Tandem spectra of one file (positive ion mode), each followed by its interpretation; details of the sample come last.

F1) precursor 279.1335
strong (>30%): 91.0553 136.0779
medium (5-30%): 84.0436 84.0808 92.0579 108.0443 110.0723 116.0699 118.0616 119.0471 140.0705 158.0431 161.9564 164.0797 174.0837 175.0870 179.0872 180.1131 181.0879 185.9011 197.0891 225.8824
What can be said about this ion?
The ion is C14H19N2O4+. This scan alone may not settle the call. It comes off at 1.7 min.

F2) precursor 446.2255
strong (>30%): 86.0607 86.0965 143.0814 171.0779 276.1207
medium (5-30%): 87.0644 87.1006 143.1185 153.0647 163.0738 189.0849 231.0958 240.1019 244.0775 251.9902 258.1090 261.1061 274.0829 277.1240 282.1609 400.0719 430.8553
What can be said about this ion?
C18H32N5O8+; most likely C18H31N5O8 as [M+H]+. No structure assigned. This scan alone may not settle the call. It comes off at 1.7 min.
Peak assignments: 86.0607: C4H8NO+ | 86.0965: C5H12N+ | 143.0814: C6H11N2O2+ | 143.1185: C7H15N2O+ | 153.0647: C5H7N5O+• | 163.0738: C8H9N3O+• | 231.0958: C7H13N5O4+• | 240.1019: C15H14NO2+ | 258.1090: C10H16N3O5+ (loss of C8H16N2O3) | 261.1061: C5H17N4O8+ (loss of C13H15N) | 282.1609: C17H20N3O+ (loss of CH12N2O7)

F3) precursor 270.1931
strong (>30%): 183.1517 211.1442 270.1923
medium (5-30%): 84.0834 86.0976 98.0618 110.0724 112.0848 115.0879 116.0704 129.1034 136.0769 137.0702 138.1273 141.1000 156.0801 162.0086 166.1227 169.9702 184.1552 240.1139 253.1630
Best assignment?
Best ion formula, uncertain: C12H24N5O2+. This scan alone may not settle the call. It comes off at 1.7 min.
Ranked candidates for C12H23N5O2 [M+H]+: cyclo(L-Leu-Arg), CC(C)CC1NC(=O)C(CCCNC(=N)N)NC1=O, p=24% | CCC(C)C1NC(=O)C(CCCNC(=N)N)NC1=O (in silico), p=3% | other, p=73%
Peak assignments: 86.0976: C5H12N+ (loss of C7H12N4O2) | 116.0704: C5H10NO2+ (loss of C7H14N4) | 129.1034: C6H13N2O+ (loss of C6H11N3O) | 136.0769: C8H10NO+ (loss of C4H14N4O) | 138.1273: C9H16N+ (loss of C3H8N4O2) | 166.1227: C10H16NO+ (loss of C2H8N4O) | 211.1442: C11H19N2O2+ (loss of CH5N3) | 270.1923: C12H24N5O2+ precursor

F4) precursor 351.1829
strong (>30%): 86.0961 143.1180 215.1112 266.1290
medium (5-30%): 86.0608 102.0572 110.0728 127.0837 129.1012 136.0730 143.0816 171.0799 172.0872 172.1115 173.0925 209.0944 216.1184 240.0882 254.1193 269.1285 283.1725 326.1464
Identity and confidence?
Best ion formula, uncertain: C19H28ClN2O2+. This scan alone may not settle the call. It comes off at 1.8 min.

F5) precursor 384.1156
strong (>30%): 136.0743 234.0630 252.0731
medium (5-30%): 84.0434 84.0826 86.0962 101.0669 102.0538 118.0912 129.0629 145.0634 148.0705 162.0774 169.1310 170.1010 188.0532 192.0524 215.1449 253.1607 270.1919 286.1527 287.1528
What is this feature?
[M+H]+ of C14H17N5O8; probably S-N6-succinyladenosine, O=C(O)CC(Nc1ncnc2c1ncn2C1OC(CO)C(O)C1O)C(=O)O or a near isomer. It comes off at 1.8 min.
Ranked candidates for C14H17N5O8 [M+H]+: S-N6-succinyladenosine, O=C(O)CC(Nc1ncnc2c1ncn2C1OC(CO)C(O)C1O)C(=O)O, p=45% | Nc1nc2c(c(=O)[nH]1)n(CC=CC(=O)O)c(=O)n2C1OC(CO)C(O)C1O, p=14% | other, p=41%
Peak assignments: 86.0962: C5H12N+ | 136.0743: C6H8N4+• | 145.0634: C8H7N3+• | 162.0774: C7H8N5+ | 192.0524: C7H6N5O2+ (loss of C7H12O6) | 234.0630: C9H8N5O3+ (loss of C5H10O5) | 252.0731: C9H10N5O4+ (loss of C5H8O4)

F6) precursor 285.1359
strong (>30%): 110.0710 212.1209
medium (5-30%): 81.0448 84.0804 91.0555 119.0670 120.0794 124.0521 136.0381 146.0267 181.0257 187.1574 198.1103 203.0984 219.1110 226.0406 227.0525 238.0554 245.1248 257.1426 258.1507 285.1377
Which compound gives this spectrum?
C15H17N4O2+; most likely C15H16N4O2 as [M+H]+. No structure assigned. This scan alone may not settle the call. It comes off at 1.9 min.
Ranked candidates for C15H16N4O2 [M+H]+: CYCLO(-HIS-PHE), O=C1NC(Cc2cnc[nH]2)C(=O)NC1Cc1ccccc1, p=28% | 3-benzyl-1-(1-methylpyrazol-3-yl)piperazine-2,5-dione, Cn1ccc(N2CC(=O)NC(Cc3ccccc3)C2=O)n1, p=3% | other, p=69%
Peak assignments: 81.0448: C4H5N2+ | 84.0804: C5H10N+ | 110.0710: C5H8N3+ (loss of C10H9NO2) | 285.1377: C15H17N4O2+ precursor

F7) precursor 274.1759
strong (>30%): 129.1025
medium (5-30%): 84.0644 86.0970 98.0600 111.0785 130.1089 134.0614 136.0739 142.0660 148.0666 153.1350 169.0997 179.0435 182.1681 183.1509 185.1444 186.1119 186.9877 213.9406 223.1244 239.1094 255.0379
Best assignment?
C12H24N3O4+; most likely C12H23N3O4 as [M+H]+. No structure assigned. This scan alone may not settle the call. It comes off at 1.9 min.
Ranked candidates for C12H23N3O4 [M+H]+: Gly-Val-Val, CC(C)C(NC(=O)C(NC(=O)CN)C(C)C)C(=O)O, p=15% | other, p=85%
Peak assignments: 86.0970: C5H12N+ (loss of C7H12N2O4) | 98.0600: C5H8NO+ (loss of C7H16N2O3) | 129.1025: C6H13N2O+ (loss of C6H11NO3) | 142.0660: C10H8N+ (loss of C2H16N2O4) | 186.1119: C9H16NO3+ (loss of C3H8N2O)

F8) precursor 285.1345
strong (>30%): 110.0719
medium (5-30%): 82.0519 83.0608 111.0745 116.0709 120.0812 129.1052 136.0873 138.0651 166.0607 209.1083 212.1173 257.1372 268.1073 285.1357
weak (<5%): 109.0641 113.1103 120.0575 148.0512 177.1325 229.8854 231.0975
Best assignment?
[M+H]+ of C15H16N4O2; a weak lead is CYCLO(-HIS-PHE), O=C1NC(Cc2cnc[nH]2)C(=O)NC1Cc1ccccc1 or something close to it. It comes off at 1.9 min.
Ranked candidates for C15H16N4O2 [M+H]+: CYCLO(-HIS-PHE), O=C1NC(Cc2cnc[nH]2)C(=O)NC1Cc1ccccc1, p=58% | other, p=42%
Peak assignments: 83.0608: C4H7N2+ | 109.0641: C7H9O+ (loss of C8H8N4O) | 110.0719: C5H8N3+ (loss of C10H9NO2) | 116.0709: C5H10NO2+ (loss of C10H7N3) | 120.0812: C8H10N+ (loss of C7H7N3O2) | 136.0873: C7H10N3+ (loss of C8H7NO2) | 148.0512: C7H6N3O+ (loss of C8H11NO) | 166.0607: C7H8N3O2+ (loss of C8H9N) | 209.1083: C14H13N2+ (loss of CH4N2O2) | 268.1073: C15H14N3O2+ (loss of NH3) | 285.1357: C15H17N4O2+ precursor

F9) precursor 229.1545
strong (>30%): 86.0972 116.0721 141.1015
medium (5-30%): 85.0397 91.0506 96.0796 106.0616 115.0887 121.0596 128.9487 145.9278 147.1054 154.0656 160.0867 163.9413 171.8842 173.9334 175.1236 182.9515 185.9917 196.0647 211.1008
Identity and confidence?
C11H21N2O3+; most likely C11H20N2O3 as [M+H]+. No structure assigned. It comes off at 2.0 min.

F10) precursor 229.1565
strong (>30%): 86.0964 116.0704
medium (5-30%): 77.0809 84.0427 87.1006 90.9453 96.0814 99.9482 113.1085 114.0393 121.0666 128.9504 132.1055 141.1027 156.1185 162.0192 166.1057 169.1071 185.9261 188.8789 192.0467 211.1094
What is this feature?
By mass alone: 141.1027 C7H13N2O+, 113.1085 C6H13N2+, 96.0814 C6H10N+, 86.0964 C5H12N+. Commonly read as 86.0964 (leucine or isoleucine immonium), though other structures fit. It comes off at 2.0 min.

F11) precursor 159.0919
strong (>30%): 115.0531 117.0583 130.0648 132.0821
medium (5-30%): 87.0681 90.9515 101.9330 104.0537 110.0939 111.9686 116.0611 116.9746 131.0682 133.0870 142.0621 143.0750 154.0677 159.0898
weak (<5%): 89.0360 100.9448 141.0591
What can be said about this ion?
The ion is C10H11N2+. This scan alone may not settle the call. It comes off at 2.0 min.

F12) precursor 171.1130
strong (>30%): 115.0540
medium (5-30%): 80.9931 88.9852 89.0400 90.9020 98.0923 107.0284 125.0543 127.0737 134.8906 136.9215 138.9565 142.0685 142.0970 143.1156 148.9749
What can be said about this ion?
Best ion formula, uncertain: C8H15N2O2+. Much of the strong signal is not assigned to this ion. It comes off at 2.0 min.

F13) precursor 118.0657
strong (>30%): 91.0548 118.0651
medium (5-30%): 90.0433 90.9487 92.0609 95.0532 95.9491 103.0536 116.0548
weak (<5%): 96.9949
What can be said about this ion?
The ion is C8H8N+. This scan alone may not settle the call. It comes off at 2.1 min.
Peak assignments: 91.0548: C7H7+ (loss of HCN) | 118.0651: C8H8N+ precursor

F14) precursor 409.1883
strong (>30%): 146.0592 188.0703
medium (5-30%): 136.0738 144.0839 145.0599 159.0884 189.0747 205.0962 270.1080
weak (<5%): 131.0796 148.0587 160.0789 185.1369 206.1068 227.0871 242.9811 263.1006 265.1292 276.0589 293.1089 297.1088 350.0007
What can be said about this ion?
C22H25N4O4+; most likely C22H24N4O4 as [M+H]+. No structure assigned. It comes off at 2.1 min.
Peak assignments: 146.0592: C7H6N4+• | 159.0884: C5H11N4O2+ | 188.0703: C11H10NO2+

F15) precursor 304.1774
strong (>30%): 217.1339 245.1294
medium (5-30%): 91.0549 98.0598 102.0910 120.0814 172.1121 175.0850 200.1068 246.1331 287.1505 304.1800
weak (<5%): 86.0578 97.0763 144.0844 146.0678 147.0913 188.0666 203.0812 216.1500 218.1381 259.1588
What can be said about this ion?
[M+H]+ of C15H21N5O2; probably N=C(N)NCCCC1NC(=O)C(Cc2ccccc2)NC1=O or a near isomer. It comes off at 2.1 min.
Ranked candidates for C15H21N5O2 [M+H]+: N=C(N)NCCCC1NC(=O)C(Cc2ccccc2)NC1=O, p=73% | other, p=27%
Peak assignments: 91.0549: C7H7+ | 98.0598: C5H8NO+ | 102.0910: C5H12NO+ | 120.0814: C8H10N+ (loss of C7H12N4O2) | 172.1121: C12H14N+ (loss of C3H8N4O2) | 200.1068: C13H14NO+ (loss of C2H8N4O) | 203.0812: C11H11N2O2+ (loss of C4H11N3) | 217.1339: C13H17N2O+ (loss of C2H5N3O) | 245.1294: C14H17N2O2+ (loss of CH5N3) | 287.1505: C15H19N4O2+ (loss of NH3) | 304.1800: C15H22N5O2+ precursor

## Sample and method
Sample origin: Lactobacillus vaginalis
Instrument: maXis
Run details: medium: fecal culture medium with bile salts; method: polar C18 reverse phase, positive ESI, maXis Q-ToF; material: bacterial culture; extract: methanol; strain: Lactobacillus vaginalis EX336960VC05; time: 72 h anaerobic incubation
Title: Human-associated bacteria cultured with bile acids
